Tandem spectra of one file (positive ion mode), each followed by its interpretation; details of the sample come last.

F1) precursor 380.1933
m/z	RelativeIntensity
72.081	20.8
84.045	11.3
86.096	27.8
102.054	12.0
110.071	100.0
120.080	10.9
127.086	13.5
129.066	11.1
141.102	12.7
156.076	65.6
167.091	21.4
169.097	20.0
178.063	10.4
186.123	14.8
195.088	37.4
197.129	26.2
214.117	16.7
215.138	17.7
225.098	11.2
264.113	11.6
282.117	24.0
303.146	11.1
Fragments with one fitting formula: 169.097 C8H13N2O2+, 156.076 C6H10N3O2+, 141.102 C7H13N2O+, 129.066 C5H9N2O2+, 110.071 C5H8N3+, 102.054 C4H8NO2+, 86.096 C5H12N+, 72.081 C4H10N+. Commonly read as 110.071 (histidine immonium), 86.096 (leucine or isoleucine immonium), though other structures fit. Ranked ion formulas (unconfirmed): C17H26N5O5+, score 0.28. Eluted at 178 s.

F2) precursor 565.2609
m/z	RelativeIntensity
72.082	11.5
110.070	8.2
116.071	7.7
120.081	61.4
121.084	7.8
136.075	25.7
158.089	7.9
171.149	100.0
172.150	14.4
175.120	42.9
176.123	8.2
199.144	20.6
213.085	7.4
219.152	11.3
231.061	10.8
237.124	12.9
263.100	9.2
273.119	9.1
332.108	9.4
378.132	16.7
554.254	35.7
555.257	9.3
Fragments with one fitting formula: 171.149 C9H19N2O+, 120.081 C8H10N+. Commonly read as 120.081 (phenylalanine immonium), though other structures fit. Eluted at 181 s.

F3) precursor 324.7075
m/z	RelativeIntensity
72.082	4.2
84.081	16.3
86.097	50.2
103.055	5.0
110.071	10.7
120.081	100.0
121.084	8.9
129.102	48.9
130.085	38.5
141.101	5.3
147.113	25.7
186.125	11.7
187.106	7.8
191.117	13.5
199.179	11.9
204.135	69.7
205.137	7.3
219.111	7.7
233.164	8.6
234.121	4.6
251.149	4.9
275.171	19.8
Fragments with one fitting formula: 120.081 C8H10N+, 110.071 C5H8N3+, 84.081 C5H10N+. Commonly read as 120.081 (phenylalanine immonium), 84.081 (lysine or pipecolate immonium), though other structures fit. Eluted at 183 s.

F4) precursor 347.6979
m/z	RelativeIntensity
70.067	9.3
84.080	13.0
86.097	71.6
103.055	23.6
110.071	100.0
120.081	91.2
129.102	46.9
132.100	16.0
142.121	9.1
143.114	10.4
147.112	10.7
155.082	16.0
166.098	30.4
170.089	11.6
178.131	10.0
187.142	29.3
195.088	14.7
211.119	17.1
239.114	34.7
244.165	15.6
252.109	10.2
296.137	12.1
Fragments with one fitting formula: 147.112 C6H15N2O2+, 129.102 C6H13N2O+, 120.081 C8H10N+, 110.071 C5H8N3+, 86.097 C5H12N+. Commonly read as 120.081 (phenylalanine immonium), 110.071 (histidine immonium), 86.097 (leucine or isoleucine immonium), though other structures fit. Eluted at 183 s.

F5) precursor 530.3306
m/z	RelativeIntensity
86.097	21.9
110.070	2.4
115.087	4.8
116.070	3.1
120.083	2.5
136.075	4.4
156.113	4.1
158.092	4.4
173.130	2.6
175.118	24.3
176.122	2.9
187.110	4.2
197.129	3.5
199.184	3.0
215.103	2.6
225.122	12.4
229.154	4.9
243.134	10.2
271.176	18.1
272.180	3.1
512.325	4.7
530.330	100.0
Fragments: 271.176 C12H23N4O3+, 175.118 C6H15N4O2+, 86.097 C5H12N+. Likely formula C23H43N7O7 ([M+H]+, ion C23H44N7O7+). Eluted at 184 s.

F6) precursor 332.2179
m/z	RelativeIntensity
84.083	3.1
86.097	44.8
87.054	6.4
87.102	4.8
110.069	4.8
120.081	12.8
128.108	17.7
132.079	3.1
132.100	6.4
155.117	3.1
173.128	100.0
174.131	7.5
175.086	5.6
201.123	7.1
Likely formula C15H29N3O5 ([M+H]+, ion C15H30N3O5+). This scan alone may not settle the call. Eluted at 186 s.
Ranked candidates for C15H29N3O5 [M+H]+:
- Ile-Ser-Ile, CCC(C)C(N)C(=O)NC(CO)C(=O)NC(C(=O)O)C(C)CC (10%)
- Leu-Ser-Leu, CC(C)CC(N)C(=O)NC(CO)C(=O)NC(CC(C)C)C(=O)O (5%)
- Ile-Ser-Leu, CCC(C)C(N)C(=O)NC(CO)C(=O)NC(CC(C)C)C(=O)O (4%)
- Leu-Ser-Ile, CCC(C)C(NC(=O)C(CO)NC(=O)C(N)CC(C)C)C(=O)O (4%)
- other (77%)

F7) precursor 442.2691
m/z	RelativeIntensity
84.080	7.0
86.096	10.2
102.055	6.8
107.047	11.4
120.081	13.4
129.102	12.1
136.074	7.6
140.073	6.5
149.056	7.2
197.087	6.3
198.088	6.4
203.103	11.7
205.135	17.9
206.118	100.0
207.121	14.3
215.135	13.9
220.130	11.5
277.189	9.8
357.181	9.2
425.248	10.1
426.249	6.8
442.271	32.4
Main product ions: 357.181 C20H25N2O4+, 206.118 C12H16NO2+, 203.103 C8H15N2O4+, 129.102 C6H13N2O+, 120.081 C8H10N+, 86.096 C5H12N+. Likely formula C25H35N3O4 ([M+H]+, ion C25H36N3O4+). Eluted at 187 s.
Ranked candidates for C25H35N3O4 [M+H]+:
- NCCCCN(CCCNC(=O)CCc1ccc(O)cc1)C(=O)CCc1ccc(O)cc1 (in silico) (13%)
- O=C(CCc1ccc(O)cc1)NCCCCNCCCNC(=O)CCc1ccc(O)cc1 (in silico) (5%)
- other (82%)

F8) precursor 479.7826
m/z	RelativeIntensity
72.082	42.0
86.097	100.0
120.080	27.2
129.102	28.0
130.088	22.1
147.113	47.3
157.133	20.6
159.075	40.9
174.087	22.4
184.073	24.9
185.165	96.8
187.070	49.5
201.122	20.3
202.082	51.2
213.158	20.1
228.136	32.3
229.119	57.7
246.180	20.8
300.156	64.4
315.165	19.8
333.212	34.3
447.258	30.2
Fragments with one fitting formula: 174.087 C6H12N3O3+, 157.133 C8H17N2O+, 147.113 C6H15N2O2+, 129.102 C6H13N2O+, 120.080 C8H10N+, 86.097 C5H12N+. Commonly read as 120.080 (phenylalanine immonium), though other structures fit. Eluted at 187 s.

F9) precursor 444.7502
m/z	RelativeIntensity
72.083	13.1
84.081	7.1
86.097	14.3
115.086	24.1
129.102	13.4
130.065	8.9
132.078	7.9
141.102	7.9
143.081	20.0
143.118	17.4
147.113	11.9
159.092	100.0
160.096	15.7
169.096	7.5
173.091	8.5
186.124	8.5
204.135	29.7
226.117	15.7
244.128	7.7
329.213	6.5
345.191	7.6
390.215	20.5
Fragments with one fitting formula: 159.092 C10H11N2+, 147.113 C6H15N2O2+, 143.118 C7H15N2O+, 143.081 C6H11N2O2+, 130.065 C9H8N+, 129.102 C6H13N2O+, 115.086 C5H11N2O+, 86.097 C5H12N+. Commonly read as 159.092 (tryptophan immonium), though other structures fit. Eluted at 192 s.

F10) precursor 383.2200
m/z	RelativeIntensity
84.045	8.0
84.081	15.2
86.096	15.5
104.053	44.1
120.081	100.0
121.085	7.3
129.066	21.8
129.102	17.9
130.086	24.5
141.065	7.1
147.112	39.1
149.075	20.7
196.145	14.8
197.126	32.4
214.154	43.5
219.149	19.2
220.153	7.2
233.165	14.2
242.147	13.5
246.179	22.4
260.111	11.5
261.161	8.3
Fragments with one fitting formula: 147.112 C6H15N2O2+, 130.086 C6H12NO2+, 129.102 C6H13N2O+, 129.066 C5H9N2O2+, 120.081 C8H10N+, 86.096 C5H12N+, 84.081 C5H10N+. Commonly read as 120.081 (phenylalanine immonium), 86.096 (leucine or isoleucine immonium), 84.081 (lysine or pipecolate immonium), though other structures fit. Eluted at 194 s.

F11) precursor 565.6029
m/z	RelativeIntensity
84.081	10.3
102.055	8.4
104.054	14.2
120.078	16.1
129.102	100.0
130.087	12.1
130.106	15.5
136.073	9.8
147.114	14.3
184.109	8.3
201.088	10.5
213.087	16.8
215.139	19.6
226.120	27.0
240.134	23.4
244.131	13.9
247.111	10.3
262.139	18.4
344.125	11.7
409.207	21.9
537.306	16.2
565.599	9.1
Fragments with one fitting formula: 130.087 C6H12NO2+, 129.102 C6H13N2O+, 102.055 C4H8NO2+, 84.081 C5H10N+. Eluted at 196 s.

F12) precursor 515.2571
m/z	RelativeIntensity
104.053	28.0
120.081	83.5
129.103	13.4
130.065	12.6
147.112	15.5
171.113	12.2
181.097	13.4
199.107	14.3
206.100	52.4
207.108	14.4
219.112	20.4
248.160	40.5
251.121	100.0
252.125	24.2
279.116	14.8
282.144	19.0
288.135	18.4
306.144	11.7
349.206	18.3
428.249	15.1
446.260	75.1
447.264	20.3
Fragments with one fitting formula: 147.112 C6H15N2O2+, 130.065 C9H8N+, 129.103 C6H13N2O+, 120.081 C8H10N+. Commonly read as 120.081 (phenylalanine immonium), though other structures fit. Ranked ion formulas (unconfirmed): C28H39N2O5S+, score 0.44. Eluted at 199 s.

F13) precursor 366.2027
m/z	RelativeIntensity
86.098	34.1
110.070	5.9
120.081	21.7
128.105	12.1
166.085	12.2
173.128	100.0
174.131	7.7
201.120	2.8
Likely formula C18H27N3O5 ([M+H]+, ion C18H28N3O5+). This scan alone may not settle the call. Eluted at 201 s.
Ranked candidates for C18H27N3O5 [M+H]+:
- Leu-Ser-Phe, CC(C)CC(N)C(=O)NC(CO)C(=O)NC(Cc1ccccc1)C(=O)O (19%)
- Ile-Ser-Phe, CCC(C)C(N)C(=O)NC(CO)C(=O)NC(Cc1ccccc1)C(=O)O (8%)
- other (73%)

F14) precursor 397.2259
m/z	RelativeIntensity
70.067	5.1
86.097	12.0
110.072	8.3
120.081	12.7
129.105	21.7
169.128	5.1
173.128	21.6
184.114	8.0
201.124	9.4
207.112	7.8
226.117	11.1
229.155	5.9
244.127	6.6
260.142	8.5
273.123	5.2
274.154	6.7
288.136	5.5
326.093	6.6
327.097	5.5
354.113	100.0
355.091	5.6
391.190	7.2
Fragments with one fitting formula: 173.128 C8H17N2O2+, 120.081 C8H10N+, 86.097 C5H12N+. Eluted at 204 s.

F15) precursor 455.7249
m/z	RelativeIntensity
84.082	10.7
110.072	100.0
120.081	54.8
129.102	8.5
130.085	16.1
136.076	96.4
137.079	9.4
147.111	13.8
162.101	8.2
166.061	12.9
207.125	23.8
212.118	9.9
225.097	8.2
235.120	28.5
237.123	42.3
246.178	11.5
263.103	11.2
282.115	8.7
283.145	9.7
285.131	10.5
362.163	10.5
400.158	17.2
Fragments with one fitting formula: 136.076 C8H10NO+, 120.081 C8H10N+. Commonly read as 136.076 (tyrosine immonium), 120.081 (phenylalanine immonium), though other structures fit. Eluted at 204 s.

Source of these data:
Organism or sample type: Mus musculus
Acquired on: impact
Study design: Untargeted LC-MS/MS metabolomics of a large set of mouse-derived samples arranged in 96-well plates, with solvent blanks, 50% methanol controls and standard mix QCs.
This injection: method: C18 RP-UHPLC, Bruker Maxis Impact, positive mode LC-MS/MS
Keywords: GNPS, Metabolomics, mus musculus
